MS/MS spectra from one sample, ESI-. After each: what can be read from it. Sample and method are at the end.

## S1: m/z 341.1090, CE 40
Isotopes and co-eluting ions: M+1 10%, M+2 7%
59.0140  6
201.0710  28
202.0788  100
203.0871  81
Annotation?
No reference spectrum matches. Formula candidates: C15H22N2O3PS- (score 0.10, explains 95%). Small ions: 59.0140 C2H3O2-. RT = 3.7 min

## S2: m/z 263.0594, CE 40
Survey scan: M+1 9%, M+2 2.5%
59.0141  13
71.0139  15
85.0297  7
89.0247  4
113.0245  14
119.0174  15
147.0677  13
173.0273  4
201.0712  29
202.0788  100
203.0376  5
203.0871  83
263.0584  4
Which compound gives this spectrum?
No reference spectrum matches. Formula: undetermined. Small ions: 147.0677 C7H7N4-, 113.0245 C5H5O3-, 85.0297 C4H5O2-, 71.0139 C3H3O2-, 59.0141 C2H3O2-. RT = 3.7 min

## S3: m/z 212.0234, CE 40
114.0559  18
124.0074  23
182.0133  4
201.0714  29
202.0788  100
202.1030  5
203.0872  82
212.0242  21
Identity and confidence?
Tentative composition C5H10NO6S-. Much of the strong signal is not assigned to this ion. RT = 3.7 min

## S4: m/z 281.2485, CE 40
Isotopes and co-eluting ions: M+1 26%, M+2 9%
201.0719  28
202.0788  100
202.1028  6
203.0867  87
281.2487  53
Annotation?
Ion formula C18H33O2-; adduct and structure open. Much of the strong signal is not assigned to this ion. RT = 3.8 min

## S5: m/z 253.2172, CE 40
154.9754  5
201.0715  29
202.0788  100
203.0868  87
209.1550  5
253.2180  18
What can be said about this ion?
C16H29O2-; most likely C16H30O2 as [M-H]-. No structure assigned. Much of the strong signal is not assigned to this ion. The spectrum may be mixed. RT = 3.8 min

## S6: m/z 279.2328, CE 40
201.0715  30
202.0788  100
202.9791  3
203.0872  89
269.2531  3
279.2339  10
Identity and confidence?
Tentative composition C18H31O2-. Much of the strong signal is not assigned to this ion. RT = 3.8 min

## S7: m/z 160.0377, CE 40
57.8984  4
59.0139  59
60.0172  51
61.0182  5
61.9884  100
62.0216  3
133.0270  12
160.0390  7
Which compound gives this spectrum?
Tentative composition C5H2N7-. The call may need more than this one scan. Much of the strong signal is not assigned to this ion. The spectrum may be mixed. RT = 3.8 min

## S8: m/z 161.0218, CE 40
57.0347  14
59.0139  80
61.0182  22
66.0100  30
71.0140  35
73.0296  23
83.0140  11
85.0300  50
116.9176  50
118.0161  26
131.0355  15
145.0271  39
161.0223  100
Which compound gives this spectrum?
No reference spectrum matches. Formula: undetermined. Losses from the precursor: HNCO to 118.0161. Small ions: 85.0300 C4H5O2-, 83.0140 C4H3O2-, 73.0296 C3H5O2-, 71.0140 C3H3O2-, 59.0139 C2H3O2-, 57.0347 C3H5O-. The spectrum may be mixed. RT = 3.8 min

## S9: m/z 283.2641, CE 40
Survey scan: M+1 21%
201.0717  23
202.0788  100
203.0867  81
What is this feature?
Ion formula C18H35O2-; adduct and structure open. Much of the strong signal is not assigned to this ion. RT = 3.8 min

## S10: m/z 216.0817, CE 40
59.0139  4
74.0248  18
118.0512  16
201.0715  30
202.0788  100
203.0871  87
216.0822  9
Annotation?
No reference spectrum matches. Formula: undetermined. Small ions: 74.0248 C2H4NO2-. Possible markers: 74.0248 (glycinate). RT = 3.8 min

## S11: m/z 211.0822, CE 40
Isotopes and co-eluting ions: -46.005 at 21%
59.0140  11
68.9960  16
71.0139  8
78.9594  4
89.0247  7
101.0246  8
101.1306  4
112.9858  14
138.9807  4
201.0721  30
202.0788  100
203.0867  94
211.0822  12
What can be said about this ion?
Tentative composition C7H15O7-. Much of the strong signal is not assigned to this ion. RT = 3.9 min

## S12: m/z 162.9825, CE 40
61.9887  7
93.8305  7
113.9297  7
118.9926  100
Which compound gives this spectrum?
[M-H]- of C3HF5O2, probably PFPrA, O=C(O)C(F)(F)C(F)(F)F. Class: Alkyl halides. RT = 3.9 min.
Peak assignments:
- 118.9926 C2F5- loss of CO2
Ranked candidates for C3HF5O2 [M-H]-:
- PFPrA, O=C(O)C(F)(F)C(F)(F)F 0.81
- something else 0.19

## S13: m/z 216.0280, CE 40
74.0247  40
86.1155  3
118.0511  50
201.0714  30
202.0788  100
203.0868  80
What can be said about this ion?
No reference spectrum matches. Formula: undetermined. Losses from the precursor: H3PO4 to 118.0511. Small ions: 118.0511 C4H8NO3-, 74.0247 C2H4NO2-. Possible markers: 74.0247 (glycinate). RT = 3.9 min

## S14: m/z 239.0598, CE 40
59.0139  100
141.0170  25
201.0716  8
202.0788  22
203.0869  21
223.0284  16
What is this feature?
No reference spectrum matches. Formula candidates: C8H15O6S- (score 0.14, explains 47%). Small ions: 59.0139 C2H3O2-. The spectrum may be mixed. RT = 3.9 min

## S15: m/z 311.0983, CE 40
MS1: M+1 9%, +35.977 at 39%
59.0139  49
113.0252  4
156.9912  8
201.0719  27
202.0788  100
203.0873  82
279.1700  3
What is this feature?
Tentative composition C11H19O10-. Much of the strong signal is not assigned to this ion. RT = 3.9 min

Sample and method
Acquired on: Thermo Orbitrap Exploris 120
Run details: run type: pooled QC; chromatography: HILIC; Atlantis Premier BEH Z-HILIC Column (2.1 × 100 mm, 1.7 μm); material: Tumor cells
Data set: Metabolic Flux Analysis of Glycolysis and the Pentose Phosphate Pathway Using U-¹³C-Glucose Stable Isotope Tracing in Wild-type and sgTIGAR HT-29 Cl.16E Cells
